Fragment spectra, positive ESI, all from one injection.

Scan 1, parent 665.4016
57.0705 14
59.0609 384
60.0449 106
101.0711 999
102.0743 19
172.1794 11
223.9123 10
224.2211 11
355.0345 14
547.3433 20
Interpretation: Tentative formulas, best first: C35H57N2O10+, score 0.15. Small ions: 101.0711 C4H9N2O+, 60.0449 C2H6NO+, 59.0609 C2H7N2+. It comes off at 339 s.

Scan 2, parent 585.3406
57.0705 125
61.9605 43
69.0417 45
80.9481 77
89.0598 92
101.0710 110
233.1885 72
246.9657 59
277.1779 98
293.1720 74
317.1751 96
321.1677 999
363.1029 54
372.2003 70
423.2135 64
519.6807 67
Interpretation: Small ions: 101.0710 C4H9N2O+, 89.0598 C4H9O2+, 57.0705 C4H9+. It comes off at 349 s.

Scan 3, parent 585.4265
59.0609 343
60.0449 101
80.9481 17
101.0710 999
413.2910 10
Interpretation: Tentative formulas, best first: C35H57N2O5+, score 0.29. Small ions: 101.0710 C4H9N2O+, 60.0449 C2H6NO+, 59.0609 C2H7N2+. It comes off at 356 s.

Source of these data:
Source given for the study: environmental samples
Instrument: Q Exactive
Preparation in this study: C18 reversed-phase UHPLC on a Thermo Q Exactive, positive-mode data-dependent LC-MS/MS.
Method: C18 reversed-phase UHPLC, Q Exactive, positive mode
Project: EMP 500 Metabolomics
Accession: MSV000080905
